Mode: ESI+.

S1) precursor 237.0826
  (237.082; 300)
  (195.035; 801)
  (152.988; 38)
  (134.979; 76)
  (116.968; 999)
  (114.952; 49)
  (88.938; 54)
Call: Reads as calcium adduct ion (CaC8H21O3S+). RT 10.9 min.

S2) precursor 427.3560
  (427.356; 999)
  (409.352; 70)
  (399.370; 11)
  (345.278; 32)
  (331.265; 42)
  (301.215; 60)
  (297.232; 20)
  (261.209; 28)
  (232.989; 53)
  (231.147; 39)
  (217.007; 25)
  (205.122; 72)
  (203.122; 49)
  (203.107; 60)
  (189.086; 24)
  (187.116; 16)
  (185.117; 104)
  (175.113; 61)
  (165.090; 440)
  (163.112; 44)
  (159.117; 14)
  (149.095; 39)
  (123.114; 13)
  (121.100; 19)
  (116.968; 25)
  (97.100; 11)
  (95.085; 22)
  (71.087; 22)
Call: Ion formula probably C29H47O2+. Class: Prenol lipids. RT 10.9 min.
Ranked candidates for C29H46O2 [M+H]+: CC(C)=CCCC(C)=CCCC(C)CCCC1(C)CCc2c(C)c(O)c(C)c(C)c2O1 0.36; Cc1c(C)c2c(c(C)c1O)CCC(C)(CCCC(C)CC=CC(C)C=CCC(C)C)O2 0.06; C=CC(C(C)CCC=C(C)CCCC(C)C)C1(C)CCc2c(C)c(O)c(C)c(C)c2O1 0.03; other 0.55
Peak assignments: 427.356 C29H47O2+ (precursor); 345.278 C23H37O2+ (loss of C6H10); 331.265 C22H35O2+ (loss of C7H12); 301.215 C20H29O2+; 205.122 C13H17O2+; 203.107 C13H15O2+; 175.113 C12H15O+; 165.090 C10H13O2+; 163.112 C11H15O+; 149.095 C10H13O+; 95.085 C7H11+

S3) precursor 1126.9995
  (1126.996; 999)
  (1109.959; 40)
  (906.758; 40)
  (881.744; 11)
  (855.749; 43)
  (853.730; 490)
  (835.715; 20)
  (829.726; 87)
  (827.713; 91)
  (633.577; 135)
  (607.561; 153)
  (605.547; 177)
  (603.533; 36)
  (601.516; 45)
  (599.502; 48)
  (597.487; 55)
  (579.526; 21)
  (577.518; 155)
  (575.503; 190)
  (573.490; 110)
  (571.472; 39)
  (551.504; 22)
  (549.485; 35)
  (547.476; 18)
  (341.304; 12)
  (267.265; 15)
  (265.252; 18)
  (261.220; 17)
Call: Ion formula probably C71H132NO8+. RT 11.0 min.

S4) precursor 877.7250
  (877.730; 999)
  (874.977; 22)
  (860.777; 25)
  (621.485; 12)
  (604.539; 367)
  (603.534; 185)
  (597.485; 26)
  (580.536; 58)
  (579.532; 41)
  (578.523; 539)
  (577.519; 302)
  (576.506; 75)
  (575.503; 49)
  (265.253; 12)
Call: Ion formula probably C55H98NaO6+. RT 11.3 min.
Peak assignments: 877.730 C55H98NaO6+ (precursor); 597.485 C37H66NaO4+; 579.532 C35H72NaO4+

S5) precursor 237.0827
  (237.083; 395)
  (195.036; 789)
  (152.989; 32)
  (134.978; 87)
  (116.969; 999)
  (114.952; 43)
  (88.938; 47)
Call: Reads as calcium adduct ion (CaC8H21O3S+). RT 11.3 min.

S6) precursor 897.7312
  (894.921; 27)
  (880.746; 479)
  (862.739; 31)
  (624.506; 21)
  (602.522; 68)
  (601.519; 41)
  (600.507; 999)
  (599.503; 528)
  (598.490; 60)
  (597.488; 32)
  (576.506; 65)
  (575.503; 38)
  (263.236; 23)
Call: Ion formula probably C55H102KO6+. This ion alone may not settle the call. RT 12.0 min.

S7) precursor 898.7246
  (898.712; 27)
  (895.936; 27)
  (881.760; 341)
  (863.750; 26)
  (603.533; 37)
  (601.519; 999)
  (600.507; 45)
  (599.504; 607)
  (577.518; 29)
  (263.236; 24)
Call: A weak lead: PC 44:2, C52H100NO8P, [M+H]+. The call may need more than this one scan. RT 12.8 min.
Peak assignments: 601.519 C39H69O4+

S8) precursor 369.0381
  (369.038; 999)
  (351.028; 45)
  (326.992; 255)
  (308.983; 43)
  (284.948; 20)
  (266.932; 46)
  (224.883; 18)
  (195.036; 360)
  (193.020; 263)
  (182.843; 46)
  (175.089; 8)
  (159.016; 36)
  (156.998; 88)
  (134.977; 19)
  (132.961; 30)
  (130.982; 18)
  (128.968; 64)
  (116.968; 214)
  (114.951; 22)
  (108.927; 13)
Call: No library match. No confident formula. Precursor loses H2O to 351.028, C3H6 to 326.992. RT 12.9 min.

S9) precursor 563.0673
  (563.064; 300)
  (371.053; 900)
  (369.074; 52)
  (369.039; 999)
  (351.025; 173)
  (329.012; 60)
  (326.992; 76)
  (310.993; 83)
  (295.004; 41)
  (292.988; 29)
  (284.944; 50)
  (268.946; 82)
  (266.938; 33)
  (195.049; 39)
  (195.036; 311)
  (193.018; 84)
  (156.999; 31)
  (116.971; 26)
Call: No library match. Ranked ion formulas (unconfirmed): C16H25N2O16P2+ (score 0.17, explains 94%). RT 12.9 min.

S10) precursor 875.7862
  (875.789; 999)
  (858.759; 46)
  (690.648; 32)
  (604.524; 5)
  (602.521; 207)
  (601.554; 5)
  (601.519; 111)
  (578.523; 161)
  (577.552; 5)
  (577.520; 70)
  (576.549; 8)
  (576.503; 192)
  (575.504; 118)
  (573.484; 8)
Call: Ion formula probably C55H104NO6+. What was isolated is the M+1 isotope of that ion. RT 13.3 min.

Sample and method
Source given for the study: Homo sapiens/Rattus norvegicus
Sample metadata: method: QTOF positive mode
Project: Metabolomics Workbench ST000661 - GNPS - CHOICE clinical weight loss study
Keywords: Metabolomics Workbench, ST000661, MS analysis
